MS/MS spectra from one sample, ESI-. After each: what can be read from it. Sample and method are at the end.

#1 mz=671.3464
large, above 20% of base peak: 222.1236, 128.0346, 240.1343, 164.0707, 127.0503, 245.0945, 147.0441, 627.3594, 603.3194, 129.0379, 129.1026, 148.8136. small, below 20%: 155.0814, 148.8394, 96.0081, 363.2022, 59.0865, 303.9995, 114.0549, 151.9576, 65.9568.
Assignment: Tentative formulas, best first: C38H47N4O7-, score 0.10. Retention time: 488 s. Energy setting: 35.

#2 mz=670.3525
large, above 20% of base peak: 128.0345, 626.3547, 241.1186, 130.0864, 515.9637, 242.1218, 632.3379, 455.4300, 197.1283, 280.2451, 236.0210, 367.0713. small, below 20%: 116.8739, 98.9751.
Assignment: Unknown. Retention time: 489 s. Energy setting: 35.

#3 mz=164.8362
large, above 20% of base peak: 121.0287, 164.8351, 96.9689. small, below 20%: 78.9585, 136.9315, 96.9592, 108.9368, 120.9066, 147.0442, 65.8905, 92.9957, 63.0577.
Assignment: Likely inorganic or metal-containing ion. A better scan would help confirm this. The spectrum may be mixed. Retention time: 489 s. Energy setting: 35.

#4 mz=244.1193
large, above 20% of base peak: 128.0345 [C5H6NO3-], 102.0552 [C4H8NO2-], 244.1170 [precursor], 73.0110, 115.0755 [C6H11O2-], 148.8071, 175.9588, 175.9674, 114.0913 [C6H12NO-]. small, below 20%: 148.8320.
Assignment: Ion C11H18NO5-, likely [M-H]- of C11H19NO5; structure open. Retention time: 495 s. Energy setting: 35.
Candidates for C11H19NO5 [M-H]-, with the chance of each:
  Glu-C6:0, CCCCCC(=O)NC(CCC(=O)O)C(=O)O (0.30)
  2-(3-methylpentanoylamino)pentanedioic acid, CCC(C)CC(=O)NC(CCC(=O)O)C(=O)O (0.07)
  2-(4-methylpentanoylamino)pentanedioic acid, CC(C)CCC(=O)NC(CCC(=O)O)C(=O)O (in silico) (0.05)
  none of these (0.58)

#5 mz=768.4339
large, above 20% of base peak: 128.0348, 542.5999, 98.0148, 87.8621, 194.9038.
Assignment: Tentative composition C43H62NO11-. Some main peaks are unassigned, so the spectrum may be mixed. Retention time: 501 s. Energy setting: 35.

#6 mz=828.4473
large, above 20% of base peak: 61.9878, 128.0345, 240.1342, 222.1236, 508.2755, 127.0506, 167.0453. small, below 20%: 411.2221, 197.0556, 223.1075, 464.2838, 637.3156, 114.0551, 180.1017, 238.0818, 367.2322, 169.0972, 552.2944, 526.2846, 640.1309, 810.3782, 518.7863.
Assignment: No annotation. Retention time: 501 s. Energy setting: 35.

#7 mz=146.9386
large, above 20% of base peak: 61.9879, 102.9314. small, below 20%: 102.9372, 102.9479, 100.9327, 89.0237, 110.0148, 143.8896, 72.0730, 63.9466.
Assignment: Not annotated. The spectrum may be mixed. Retention time: 518 s. Energy setting: 35.

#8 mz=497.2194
large, above 20% of base peak: 137.0235 [C7H5O3-]. small, below 20%: 93.0339 [C6H5O-].
Assignment: Tentative composition C28H33O8-. Retention time: 534 s. Energy setting: 35.

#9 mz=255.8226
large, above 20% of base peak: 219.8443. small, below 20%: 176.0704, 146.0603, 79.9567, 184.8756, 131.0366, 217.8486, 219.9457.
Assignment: Likely inorganic or metal-containing ion. The spectrum may be mixed. Retention time: 539 s. Energy setting: 35.

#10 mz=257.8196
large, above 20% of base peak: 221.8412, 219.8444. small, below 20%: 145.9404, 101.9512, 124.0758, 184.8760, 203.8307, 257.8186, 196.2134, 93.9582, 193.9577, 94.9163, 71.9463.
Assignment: Likely inorganic or metal-containing ion. Retention time: 539 s. Energy setting: 35.

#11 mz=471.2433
large, above 20% of base peak: 471.2400 [precursor], 96.9594 [HO4S-]. small, below 20%: 112.9852, 355.6911, 141.0117, 439.0622, 405.0057.
Assignment: Tentative composition C24H39O7S-. Retention time: 541 s. Energy setting: 35.
Candidates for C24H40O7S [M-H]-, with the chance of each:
  Ursodeoxycholic acid 3-sulfate, CC(CCC(=O)O)C1CCC2C3C(O)CC4CC(OS(=O)(=O)O)CCC4(C)C3CCC12C (0.17)
  CC(CCCOS(=O)(=O)O)C1CCCC2C1C(O)CC1C2C(O)CC2CC(=O)CCC21C (0.09)
  Chenodeoxycholic acid sulfate, CC(CCC(=O)O)C1CCC2C3C(OS(=O)(=O)O)CC4CC(O)CCC4(C)C3CCC12C (0.07)
  CC(CCC(=O)O)C1CCC2C3CCC4CC(O)(OS(=O)(=O)O)CCC4(C)C3CCC12C (0.07)
  3-Ketopetromyzonol sulfate, CC(CCCOS(=O)(=O)O)C1CCC2C3C(O)CC4CC(=O)CCC4(C)C3CC(O)C12C (0.06)
  none of these (0.54)

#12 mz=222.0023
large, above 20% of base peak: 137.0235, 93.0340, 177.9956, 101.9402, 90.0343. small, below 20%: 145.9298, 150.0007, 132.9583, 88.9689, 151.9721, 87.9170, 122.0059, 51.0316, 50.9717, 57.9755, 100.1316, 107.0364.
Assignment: Not annotated. The spectrum may be mixed. Retention time: 541 s. Energy setting: 35.

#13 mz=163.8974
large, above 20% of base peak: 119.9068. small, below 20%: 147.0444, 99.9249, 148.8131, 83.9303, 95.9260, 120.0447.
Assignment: Likely inorganic or metal-containing ion. Retention time: 542 s. Energy setting: 35.

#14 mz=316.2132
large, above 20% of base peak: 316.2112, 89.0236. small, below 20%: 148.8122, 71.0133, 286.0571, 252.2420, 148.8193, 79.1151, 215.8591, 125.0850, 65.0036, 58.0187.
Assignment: Tentative composition C16H30NO5-. Retention time: 555 s. Energy setting: 35.

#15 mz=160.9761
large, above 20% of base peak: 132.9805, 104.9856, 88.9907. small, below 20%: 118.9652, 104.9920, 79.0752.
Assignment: Likely inorganic or metal-containing ion. The spectrum may be mixed. Retention time: 557 s. Energy setting: 35.

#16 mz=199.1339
large, above 20% of base peak: 199.1330 [precursor], 131.0704 [C6H11O3-], 83.9847, 53.0397 [C4H5-], 83.0826.
Assignment: Tentative composition C11H19O3-. Retention time: 557 s. Energy setting: 35.

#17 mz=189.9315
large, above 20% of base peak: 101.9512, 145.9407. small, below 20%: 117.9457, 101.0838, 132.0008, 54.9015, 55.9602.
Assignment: Likely inorganic or metal-containing ion. Retention time: 557 s. Energy setting: 35.

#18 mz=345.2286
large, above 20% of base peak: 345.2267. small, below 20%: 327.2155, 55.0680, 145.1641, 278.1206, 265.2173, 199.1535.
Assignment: Tentative composition C18H33O6-. Retention time: 561 s. Energy setting: 35.

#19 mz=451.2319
large, above 20% of base peak: 383.2419 [C21H35O6-], 451.2294 [precursor]. small, below 20%: 315.1951 [C20H27O3-], 405.1348, 355.1871, 433.2320, 187.1482 [C14H19-], 405.2236 [C21H34NaO6-], 83.0496 [C5H7O-], 215.1066 [C14H15O2-], 205.1588 [C14H21O-], 271.2050 [C19H27O-], 333.2058 [C20H29O4-], 189.1270 [C13H17O-], 257.1529, 231.1743 [C16H23O-], 105.0701 [C8H9-], 245.1896 [C17H25O-], 305.0466, 365.2318, 233.1170, 309.1812.
Assignment: Tentative composition C22H36NaO8-. Another ion of the same compound would help confirm this. Retention time: 562 s. Energy setting: 35.

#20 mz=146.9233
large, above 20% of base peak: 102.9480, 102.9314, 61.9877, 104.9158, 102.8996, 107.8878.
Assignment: Likely inorganic or metal-containing ion. The spectrum may be mixed. Retention time: 562 s. Energy setting: 35.

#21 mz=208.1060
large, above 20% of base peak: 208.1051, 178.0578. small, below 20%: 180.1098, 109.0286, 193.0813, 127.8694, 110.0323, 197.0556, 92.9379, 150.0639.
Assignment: Tentative composition C12H15O3-. The selected precursor is its M+1 isotope peak. Retention time: 564 s. Energy setting: 35.

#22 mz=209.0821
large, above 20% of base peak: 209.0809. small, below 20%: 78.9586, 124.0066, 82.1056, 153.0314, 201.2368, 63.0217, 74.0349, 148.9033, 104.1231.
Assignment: Tentative composition C11H13O4-. Retention time: 567 s. Energy setting: 35.

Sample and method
Sample origin: Homo sapiens
MS platform: Thermo Fusion Tribrid Orbitrap
Clinical group: non-IBD control
Material: colon biopsy
Treatment: none (non-IBD control)
This injection: factor: Control; sample source: Biopsy; chromatography: Reversed phase; ACQUITY UPLC CSH C18 (100 x 1 mm, 1.7 um)
Project: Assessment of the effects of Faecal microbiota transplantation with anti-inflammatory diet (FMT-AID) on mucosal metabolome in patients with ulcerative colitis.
